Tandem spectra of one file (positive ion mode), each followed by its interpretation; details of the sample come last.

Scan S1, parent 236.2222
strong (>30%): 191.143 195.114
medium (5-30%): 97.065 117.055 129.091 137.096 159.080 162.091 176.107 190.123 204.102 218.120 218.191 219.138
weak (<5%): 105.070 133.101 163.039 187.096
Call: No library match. Formula: undetermined. Retention 6.9 min.

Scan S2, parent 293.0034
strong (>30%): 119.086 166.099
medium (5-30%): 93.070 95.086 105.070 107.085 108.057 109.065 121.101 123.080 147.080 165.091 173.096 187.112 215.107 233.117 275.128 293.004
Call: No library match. Formula: undetermined. Retention 6.9 min.

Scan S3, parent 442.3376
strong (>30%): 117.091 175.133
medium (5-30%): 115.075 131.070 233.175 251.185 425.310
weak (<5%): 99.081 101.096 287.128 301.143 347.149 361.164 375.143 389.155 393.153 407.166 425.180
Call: Likely PPG (7), CC(O)COC(C)COC(C)COC(C)COC(C)COC(C)COC(C)CO (C21H44O8, [M+NH4]+). Likely class: Organooxygen compounds. Retention 7.0 min.
Assigned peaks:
425.310 C21H45O8+ (loss of NH3)
251.185 C12H27O5+ (loss of C9H21NO3)
233.175 C12H25O4+
175.133 C9H19O3+
131.070 C6H11O3+
117.091 C6H13O2+
115.075 C6H11O2+
Candidates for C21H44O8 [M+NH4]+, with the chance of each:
73% PPG (7), CC(O)COC(C)COC(C)COC(C)COC(C)COC(C)COC(C)CO
4% CC(O)COCC(C)OCC(C)OCC(C)OCC(C)OCC(C)OCC(C)O
23% not listed

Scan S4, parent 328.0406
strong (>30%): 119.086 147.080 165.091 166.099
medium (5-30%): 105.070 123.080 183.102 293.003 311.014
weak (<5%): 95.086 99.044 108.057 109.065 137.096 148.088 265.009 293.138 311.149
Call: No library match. Formula candidates: C14H15ClNO4S+ (95% of fragment height). Losses from the precursor: H2O + NH3 to 293.003. Small ions: 123.080 C8H11O+, 119.086 C9H11+, 105.070 C8H9+. Retention 6.9 min.

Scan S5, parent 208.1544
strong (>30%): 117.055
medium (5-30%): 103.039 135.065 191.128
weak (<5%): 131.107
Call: C9H22NO4+; most likely C9H18O4 as [M+NH4]+. No structure assigned. Some main peaks are unassigned, so the spectrum may be mixed. Retention 6.9 min.

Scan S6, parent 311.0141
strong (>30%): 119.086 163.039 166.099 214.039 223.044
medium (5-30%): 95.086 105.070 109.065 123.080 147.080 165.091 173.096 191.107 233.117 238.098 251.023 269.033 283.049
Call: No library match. Formula: undetermined. Small ions: 109.065 C7H9O+, 105.070 C8H9+, 95.086 C7H11+. Retention 7.0 min.

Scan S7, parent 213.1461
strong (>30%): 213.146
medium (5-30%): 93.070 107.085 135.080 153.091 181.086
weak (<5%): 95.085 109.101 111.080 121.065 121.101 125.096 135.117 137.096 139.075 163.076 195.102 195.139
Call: Best ion formula, uncertain: C10H22NaO3+. Another ion of the same compound would help confirm this. Retention 7.0 min.

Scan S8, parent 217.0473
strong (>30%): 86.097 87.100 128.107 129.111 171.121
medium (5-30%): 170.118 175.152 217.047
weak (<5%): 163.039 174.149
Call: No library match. Formula: undetermined. Retention 7.0 min.

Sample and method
Source given for the study: environmental samples
Mass spectrometer: Q Exactive
Preparation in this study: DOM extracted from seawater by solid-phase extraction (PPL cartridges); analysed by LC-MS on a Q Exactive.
Method: Q Exactive LC-MS
Setting: coral reef
Material: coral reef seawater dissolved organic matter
Extract: solid-phase extraction (PPL)
Title: DOM - Curacao Coral Reef
Accession: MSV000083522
